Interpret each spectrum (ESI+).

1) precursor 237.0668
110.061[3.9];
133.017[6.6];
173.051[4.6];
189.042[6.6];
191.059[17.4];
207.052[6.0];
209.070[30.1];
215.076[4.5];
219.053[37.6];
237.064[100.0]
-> Composition C14H9N2O2+; not identified further. A better scan would help confirm this. RT = 2.9 min.
Annotated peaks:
191.059 = C13H7N2+ (CH2O2 lost)
209.070 = C13H9N2O+ (CO lost)
237.064 = precursor

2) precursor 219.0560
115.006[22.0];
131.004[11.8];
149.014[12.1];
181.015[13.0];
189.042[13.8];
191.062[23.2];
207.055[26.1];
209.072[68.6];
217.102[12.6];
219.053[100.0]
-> Ion formula probably C14H7N2O+. This ion alone may not settle the call. RT = 2.9 min

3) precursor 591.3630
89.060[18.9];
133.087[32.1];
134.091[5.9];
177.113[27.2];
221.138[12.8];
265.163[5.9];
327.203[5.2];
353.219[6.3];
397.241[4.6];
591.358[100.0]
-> [M+H]+ of C26H54O14, probably HO-PEG13-OH, OCCOCCOCCOCCOCCOCCOCCOCCOCCOCCOCCOCCOCCO. Class: Organooxygen compounds. RT = 3.0 min.
Annotated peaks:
89.060 = C4H9O2+ (*CCOCCO)
133.087 = C6H13O3+ (*CCOCCOCCO)
177.113 = C8H17O4+ (*CCOCCOCCOCCO)
221.138 = C10H21O5+ (*CCOCCOCCOCCOCCO)
265.163 = C12H25O6+ (*CCOCCOCCOCCOCCOCCO)
327.203 = C14H31O8+ (*OCCOCCOCCOCCOCCOCCOCCO)
353.219 = C16H33O8+ (*CCOCCOCCOCCOCCOCCOCCOCCO)
397.241 = C18H37O9+ (*CCOCCOCCOCCOCCOCCOCCOCCOCCO)
591.358 = precursor
Candidates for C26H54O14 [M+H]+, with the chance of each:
HO-PEG13-OH, OCCOCCOCCOCCOCCOCCOCCOCCOCCOCCOCCOCCOCCO, p=0.90
not listed, p=0.10

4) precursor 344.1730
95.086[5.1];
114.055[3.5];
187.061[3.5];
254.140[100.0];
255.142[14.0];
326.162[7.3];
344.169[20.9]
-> Formula candidates: C16H26NO7+ 0.80. If C16H26NO7+: fragment formulas: 326.162 C16H24NO6+, 254.140 C13H20NO4+, 95.086 C7H11+. RT = 3.0 min

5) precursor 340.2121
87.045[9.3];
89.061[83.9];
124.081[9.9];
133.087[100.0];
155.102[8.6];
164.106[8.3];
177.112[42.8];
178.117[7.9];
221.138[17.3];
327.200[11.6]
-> Formula candidates: C18H30NO5+ 0.65. If C18H30NO5+: fragments: 164.106 C10H14NO+, 87.045 C4H7O2+. RT = 3.1 min

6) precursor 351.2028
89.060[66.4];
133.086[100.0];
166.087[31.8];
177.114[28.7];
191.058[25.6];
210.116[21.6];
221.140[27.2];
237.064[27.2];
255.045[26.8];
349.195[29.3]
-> Low-mass fragments fit 89.060 C4H9O2+. Often a marker: 89.060 (polyethylene glycol unit); isomers are possible. RT = 3.1 min

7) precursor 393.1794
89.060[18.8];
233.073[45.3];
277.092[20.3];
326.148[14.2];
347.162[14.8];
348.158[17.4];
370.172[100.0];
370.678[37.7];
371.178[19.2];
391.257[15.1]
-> Losses from the precursor: CH3NO to 348.158. Low-mass fragments fit 89.060 C4H9O2+. Often a marker: 89.060 (polyethylene glycol unit); isomers are possible. RT = 3.1 min

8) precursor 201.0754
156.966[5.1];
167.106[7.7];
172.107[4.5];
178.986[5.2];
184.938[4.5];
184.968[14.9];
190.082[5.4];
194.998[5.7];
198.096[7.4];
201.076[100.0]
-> Reads as inorganic or metal-containing ion. A better scan would help confirm this. RT = 3.1 min

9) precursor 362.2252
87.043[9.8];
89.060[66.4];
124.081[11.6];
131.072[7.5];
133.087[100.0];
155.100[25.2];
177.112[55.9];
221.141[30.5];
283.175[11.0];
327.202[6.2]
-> Low-mass fragments fit 89.060 C4H9O2+, 87.043 C4H7O2+. Often a marker: 89.060 (polyethylene glycol unit); isomers are possible. RT = 3.2 min

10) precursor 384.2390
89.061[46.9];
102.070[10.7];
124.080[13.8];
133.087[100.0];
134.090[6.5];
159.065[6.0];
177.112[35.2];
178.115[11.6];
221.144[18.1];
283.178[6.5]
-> Low-mass fragments fit 89.061 C4H9O2+. Often a marker: 89.061 (polyethylene glycol unit); isomers are possible. RT = 3.2 min

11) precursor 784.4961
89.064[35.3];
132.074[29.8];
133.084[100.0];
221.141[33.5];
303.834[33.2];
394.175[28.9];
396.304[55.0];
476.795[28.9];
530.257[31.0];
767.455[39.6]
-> Ion formula probably C34H74NO18+. A better scan would help confirm this. RT = 3.2 min

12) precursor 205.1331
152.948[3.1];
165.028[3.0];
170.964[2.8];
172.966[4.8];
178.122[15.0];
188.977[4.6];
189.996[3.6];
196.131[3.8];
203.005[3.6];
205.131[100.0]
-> Composition C10H18N2NaO+; not identified further. A better scan would help confirm this. RT = 3.3 min

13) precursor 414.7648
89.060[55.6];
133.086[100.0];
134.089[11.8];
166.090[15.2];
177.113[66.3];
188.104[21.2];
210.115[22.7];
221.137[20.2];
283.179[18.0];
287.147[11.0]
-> Low-mass fragments fit 89.060 C4H9O2+. Often a marker: 89.060 (polyethylene glycol unit); isomers are possible. RT = 3.3 min

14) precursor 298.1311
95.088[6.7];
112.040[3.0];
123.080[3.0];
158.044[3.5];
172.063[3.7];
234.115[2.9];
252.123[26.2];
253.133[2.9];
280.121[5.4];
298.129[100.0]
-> Ion formula probably C14H20NO6+. RT = 3.3 min.
Annotated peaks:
112.040 = C5H6NO2+ (C9H14O4 lost)
123.080 = C8H11O+ (C6H9NO5 lost)
158.044 = C6H8NO4+ (C8H12O2 lost)
172.063 = C7H10NO4+ (C7H10O2 lost)
234.115 = C13H16NO3+ (CH2O2 + H2O lost)
252.123 = C13H18NO4+ (CH2O2 lost)
280.121 = C14H18NO5+ (H2O lost)
298.129 = precursor

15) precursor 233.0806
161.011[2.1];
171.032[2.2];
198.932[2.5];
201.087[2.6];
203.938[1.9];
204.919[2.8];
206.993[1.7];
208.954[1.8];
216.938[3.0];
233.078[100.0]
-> Ion formula probably C11H14NaO4+. This ion alone may not settle the call. RT = 3.3 min

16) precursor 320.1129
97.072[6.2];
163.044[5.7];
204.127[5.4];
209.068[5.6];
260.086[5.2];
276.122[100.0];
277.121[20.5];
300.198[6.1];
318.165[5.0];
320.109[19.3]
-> Ion formula probably C14H19NNaO6+. A better scan would help confirm this. RT = 3.3 min.
Annotated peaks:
276.122 = C13H19NNaO4+ (CO2 lost)
320.109 = precursor

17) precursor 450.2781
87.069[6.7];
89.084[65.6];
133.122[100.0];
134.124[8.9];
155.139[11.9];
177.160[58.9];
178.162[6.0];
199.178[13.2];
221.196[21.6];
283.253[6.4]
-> Low-mass fragments fit 133.122 C7H17O2+. RT = 3.4 min

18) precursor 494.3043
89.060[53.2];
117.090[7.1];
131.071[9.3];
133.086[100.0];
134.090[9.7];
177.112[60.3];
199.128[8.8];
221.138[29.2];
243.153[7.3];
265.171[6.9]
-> Low-mass fragments fit 89.060 C4H9O2+. Often a marker: 89.060 (polyethylene glycol unit); isomers are possible. RT = 3.5 min

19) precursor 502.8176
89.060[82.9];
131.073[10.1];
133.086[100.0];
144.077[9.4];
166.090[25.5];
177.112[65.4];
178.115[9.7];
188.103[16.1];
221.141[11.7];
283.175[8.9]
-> Low-mass fragments fit 89.060 C4H9O2+. Often a marker: 89.060 (polyethylene glycol unit); isomers are possible. RT = 3.5 min

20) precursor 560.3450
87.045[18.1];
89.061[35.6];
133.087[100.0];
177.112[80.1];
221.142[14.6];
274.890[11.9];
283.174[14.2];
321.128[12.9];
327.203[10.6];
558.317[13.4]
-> Ion formula probably C34H46N3O4+. This ion alone may not settle the call. RT = 3.6 min.
Annotated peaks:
87.045 = C4H7O2+

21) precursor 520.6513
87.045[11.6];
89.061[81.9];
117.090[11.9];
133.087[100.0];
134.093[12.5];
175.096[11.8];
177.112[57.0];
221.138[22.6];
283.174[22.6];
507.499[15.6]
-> Low-mass fragments fit 89.061 C4H9O2+, 87.045 C4H7O2+. Often a marker: 89.061 (polyethylene glycol unit); isomers are possible. RT = 3.9 min

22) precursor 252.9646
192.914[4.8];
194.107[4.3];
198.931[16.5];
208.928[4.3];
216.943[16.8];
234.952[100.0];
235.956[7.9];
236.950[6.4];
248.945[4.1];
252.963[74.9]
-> Reads as inorganic or metal-containing ion. RT = 4.0 min

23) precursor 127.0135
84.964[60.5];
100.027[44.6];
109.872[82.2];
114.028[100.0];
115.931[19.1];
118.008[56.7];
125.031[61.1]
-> Reads as inorganic or metal-containing ion. A better scan would help confirm this. RT = 4.1 min

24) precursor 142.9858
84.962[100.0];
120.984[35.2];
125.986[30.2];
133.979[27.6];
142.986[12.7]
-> Reads as inorganic or metal-containing ion. A better scan would help confirm this. RT = 4.1 min

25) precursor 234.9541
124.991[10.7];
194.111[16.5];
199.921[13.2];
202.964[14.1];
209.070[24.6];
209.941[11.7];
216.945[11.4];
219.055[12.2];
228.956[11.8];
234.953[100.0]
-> Reads as inorganic or metal-containing ion. A better scan would help confirm this. RT = 4.2 min

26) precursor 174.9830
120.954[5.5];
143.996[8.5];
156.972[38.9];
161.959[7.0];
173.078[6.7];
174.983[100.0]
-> Reads as inorganic or metal-containing ion. A better scan would help confirm this. RT = 4.2 min

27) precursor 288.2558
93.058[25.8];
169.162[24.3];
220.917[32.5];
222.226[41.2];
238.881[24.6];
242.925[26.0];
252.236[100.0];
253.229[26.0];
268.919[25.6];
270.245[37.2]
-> Ion formula probably C16H34NO3+. A better scan would help confirm this. Much of the strong signal is not assigned to this ion. RT = 4.3 min

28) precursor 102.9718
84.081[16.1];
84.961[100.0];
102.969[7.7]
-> Reads as inorganic or metal-containing ion. A better scan would help confirm this. RT = 4.3 min

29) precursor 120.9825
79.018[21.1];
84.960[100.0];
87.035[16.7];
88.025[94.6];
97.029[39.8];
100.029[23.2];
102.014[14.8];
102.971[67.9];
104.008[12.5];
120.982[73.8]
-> Reads as inorganic or metal-containing ion. A better scan would help confirm this. RT = 4.3 min

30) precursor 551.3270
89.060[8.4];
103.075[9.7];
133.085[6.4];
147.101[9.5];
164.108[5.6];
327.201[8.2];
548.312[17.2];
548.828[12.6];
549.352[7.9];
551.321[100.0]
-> Low-mass fragments fit 89.060 C4H9O2+. Often a marker: 89.060 (polyethylene glycol unit); isomers are possible. RT = 4.4 min

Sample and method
Source: Homo sapiens
Acquired on: maXis
This injection: extract: ethanol-water 1:1; method: C18 reverse phase, ESI positive, maXis; clinical group: healthy; material: facial skin swab
Study: Shiseido skin samples
